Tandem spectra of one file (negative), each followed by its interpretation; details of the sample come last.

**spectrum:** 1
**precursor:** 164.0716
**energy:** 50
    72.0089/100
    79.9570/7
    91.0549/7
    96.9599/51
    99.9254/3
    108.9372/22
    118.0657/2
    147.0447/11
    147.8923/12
[M-H]- of C9H11NO2, probably Phenylalanine, NC(Cc1ccccc1)C(=O)O. Estimated probability 0.79.
Ranked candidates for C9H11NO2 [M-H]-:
- 0.79 Phenylalanine, NC(Cc1ccccc1)C(=O)O
- 0.21 other
Assigned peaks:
- 147.0447 C9H7O2- loss of NH3
- 91.0549 C7H7- from *Cc1ccccc1
- 72.0089 C2H2NO2- loss of C7H8

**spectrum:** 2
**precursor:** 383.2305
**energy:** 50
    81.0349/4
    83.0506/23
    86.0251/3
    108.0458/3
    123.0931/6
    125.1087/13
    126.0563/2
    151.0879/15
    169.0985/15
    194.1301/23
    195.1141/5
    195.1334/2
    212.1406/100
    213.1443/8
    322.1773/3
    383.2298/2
Ion formula probably C18H31N4O5-. Estimated probability 0.57.
Assigned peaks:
- 383.2298 precursor
- 212.1406 C10H18N3O2-
- 195.1141 C10H15N2O2-
- 194.1301 C10H16N3O-
- 169.0985 C8H13N2O2-
- 151.0879 C8H11N2O-
- 125.1087 C7H13N2-
- 123.0931 C7H11N2-
- 83.0506 C5H7O-

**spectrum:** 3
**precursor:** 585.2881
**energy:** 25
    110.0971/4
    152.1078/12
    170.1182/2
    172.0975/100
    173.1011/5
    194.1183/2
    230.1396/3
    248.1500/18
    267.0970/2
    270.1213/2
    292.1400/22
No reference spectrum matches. No confident formula. Fragments with one fitting formula: 172.0975 C8H14NO3-, 152.1078 C9H14NO-.

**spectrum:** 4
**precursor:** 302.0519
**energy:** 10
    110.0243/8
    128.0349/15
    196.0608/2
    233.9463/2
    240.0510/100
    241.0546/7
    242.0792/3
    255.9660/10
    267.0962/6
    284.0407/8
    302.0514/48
Ion C11H12NO9-, likely [M-H]- of C11H13NO9; structure open. Class: Carboxylic acids and derivatives. This scan alone may not settle the call. Estimated probability 0.91.
Ranked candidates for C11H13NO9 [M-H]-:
- 0.11 O=C(O)CCC(C(=O)O)N1C(=O)CC(O)(CC(=O)O)C1=O
- 0.10 O=C(O)C=C(CC(=O)NC(CCC(=O)O)C(=O)O)C(=O)O (in silico)
- 0.79 other
Assigned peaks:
- 302.0514 precursor
- 284.0407 C11H10NO8- loss of H2O
- 240.0510 C10H10NO6- loss of CH2O3
- 128.0349 C5H6NO3-
- 110.0243 C5H4NO2-

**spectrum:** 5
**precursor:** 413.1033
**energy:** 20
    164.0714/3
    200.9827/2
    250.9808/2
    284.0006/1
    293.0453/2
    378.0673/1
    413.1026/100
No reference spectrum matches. No confident formula.

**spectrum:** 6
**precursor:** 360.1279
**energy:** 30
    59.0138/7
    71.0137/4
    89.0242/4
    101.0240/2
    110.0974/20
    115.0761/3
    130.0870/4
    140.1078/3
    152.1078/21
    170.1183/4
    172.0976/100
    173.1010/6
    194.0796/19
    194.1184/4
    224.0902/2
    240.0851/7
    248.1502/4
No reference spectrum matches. No confident formula. Fragments with one fitting formula: 172.0976 C8H14NO3-, 152.1078 C9H14NO-, 110.0974 C7H12N-, 59.0138 C2H3O2-.

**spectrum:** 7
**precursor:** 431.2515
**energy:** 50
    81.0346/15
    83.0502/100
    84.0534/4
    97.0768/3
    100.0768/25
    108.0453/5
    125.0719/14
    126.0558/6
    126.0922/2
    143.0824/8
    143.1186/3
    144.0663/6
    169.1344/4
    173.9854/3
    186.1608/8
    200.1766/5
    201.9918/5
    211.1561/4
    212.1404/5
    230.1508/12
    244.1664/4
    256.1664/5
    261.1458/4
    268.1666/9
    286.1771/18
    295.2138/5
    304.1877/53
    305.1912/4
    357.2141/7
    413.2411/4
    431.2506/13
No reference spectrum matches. Candidate ion formulas, none certain: C19H35N4O7- (score 0.76, explains 97%). If right, neutral C19H36N4O7, [M-H]-. If C19H35N4O7-: fragment formulas: 357.2141 C16H29N4O5-, 304.1877 C13H26N3O5-, 295.2138 C15H27N4O2-, 286.1771 C13H24N3O4-, 268.1666 C13H22N3O3-, 256.1664 C12H22N3O3-, 244.1664 C11H22N3O3-, 230.1508 C10H20N3O3-, 212.1404 C10H18N3O2-, 211.1561 C10H19N4O-, 200.1766 C10H22N3O-, 186.1608 C9H20N3O-, 144.0663 C6H10NO3-, 143.0824 C6H11N2O2-, 126.0558 C6H8NO2-, 125.0719 C6H9N2O-, 108.0453 C6H6NO-, 100.0768 C5H10NO-, 83.0502 C5H7O-, 81.0346 C5H5O-.

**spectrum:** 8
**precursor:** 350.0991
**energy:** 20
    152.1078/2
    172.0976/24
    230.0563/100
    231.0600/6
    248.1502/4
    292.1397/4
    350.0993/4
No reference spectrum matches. Candidate ion formulas, none certain: C16H17FN3O3S- (score 0.51, explains 80%); C15H16N3O7- (score 0.48, explains 67%). If right, neutral C16H18FN3O3S, [M-H]-. If C16H17FN3O3S-: main product ions: 230.0563 C11H8N3O3-, 172.0976 C8H14NO3-.

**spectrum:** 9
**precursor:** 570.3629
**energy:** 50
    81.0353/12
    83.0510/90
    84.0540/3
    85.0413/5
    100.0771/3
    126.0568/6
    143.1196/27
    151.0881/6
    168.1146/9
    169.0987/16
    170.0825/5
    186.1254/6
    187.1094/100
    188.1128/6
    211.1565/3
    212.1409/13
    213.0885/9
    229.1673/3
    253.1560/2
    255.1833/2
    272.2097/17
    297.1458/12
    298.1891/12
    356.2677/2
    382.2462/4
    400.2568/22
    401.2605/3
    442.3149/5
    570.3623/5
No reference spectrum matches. No confident formula. Fragments with one fitting formula: 170.0825 C8H12NO3-, 151.0881 C8H11N2O-.

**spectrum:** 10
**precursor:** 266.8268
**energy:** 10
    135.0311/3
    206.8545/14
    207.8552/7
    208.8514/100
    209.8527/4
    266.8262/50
Reads as inorganic or metal-containing ion. Estimated probability 0.80.

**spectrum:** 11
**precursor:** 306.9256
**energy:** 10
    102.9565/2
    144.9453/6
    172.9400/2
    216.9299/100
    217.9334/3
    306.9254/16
Ion formula probably C9H5BrFO6-. Estimated probability 0.54.
Ranked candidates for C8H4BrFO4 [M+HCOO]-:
- 0.14 2-bromo-5-fluoroterephthalic acid, O=C(O)c1cc(Br)c(C(=O)O)cc1F
- 0.86 other
Assigned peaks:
- 306.9254 precursor
- 216.9299 C7H3BrFO2- loss of C2H2O4

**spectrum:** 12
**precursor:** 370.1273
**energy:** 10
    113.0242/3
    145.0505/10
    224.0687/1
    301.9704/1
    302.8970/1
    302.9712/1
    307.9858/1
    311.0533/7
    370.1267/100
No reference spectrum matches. Candidate ion formulas, none certain: C13H25NO9P- (score 0.39, explains 73%). Losses from the precursor: C3H9N to 311.0533. Fragments with one fitting formula: 145.0505 C6H9O4-, 113.0242 C5H5O3-. Commonly read as 113.0242 (hexuronic acid or hexose fragment), though other structures fit.

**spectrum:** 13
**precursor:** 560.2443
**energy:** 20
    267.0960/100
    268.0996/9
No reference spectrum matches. Candidate ion formulas, none certain: C28H38N3O7S- (score 0.11, explains 87%).

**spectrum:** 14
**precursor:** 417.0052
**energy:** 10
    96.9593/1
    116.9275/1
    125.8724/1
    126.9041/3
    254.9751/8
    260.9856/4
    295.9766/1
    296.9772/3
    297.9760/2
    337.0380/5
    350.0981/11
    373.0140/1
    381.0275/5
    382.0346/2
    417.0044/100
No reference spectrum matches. No confident formula. Losses from the precursor: HCl to 381.0275, CO2 to 373.0140.

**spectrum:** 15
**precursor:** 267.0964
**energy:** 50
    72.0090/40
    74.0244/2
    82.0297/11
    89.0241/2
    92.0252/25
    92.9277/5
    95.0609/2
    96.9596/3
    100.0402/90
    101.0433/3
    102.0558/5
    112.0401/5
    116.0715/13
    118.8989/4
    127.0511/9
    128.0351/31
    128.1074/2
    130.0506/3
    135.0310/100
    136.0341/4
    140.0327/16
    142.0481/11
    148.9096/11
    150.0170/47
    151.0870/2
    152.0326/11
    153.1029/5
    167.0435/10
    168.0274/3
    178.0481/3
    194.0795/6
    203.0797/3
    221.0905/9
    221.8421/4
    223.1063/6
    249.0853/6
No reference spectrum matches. No confident formula. Fragments with one fitting formula: 135.0310 C5H3N4O-, 128.0351 C5H6NO3-, 127.0511 C5H7N2O2-, 116.0715 C5H10NO2-, 112.0401 C5H6NO2-, 102.0558 C4H8NO2-, 100.0402 C4H6NO2-, 92.0252 C4H2N3-, 82.0297 C4H4NO-, 72.0090 C2H2NO2-.

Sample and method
Species named by the depositors: Homo sapiens
Project: Recurrent unidentified spectra of human plasma (consensus spectra)
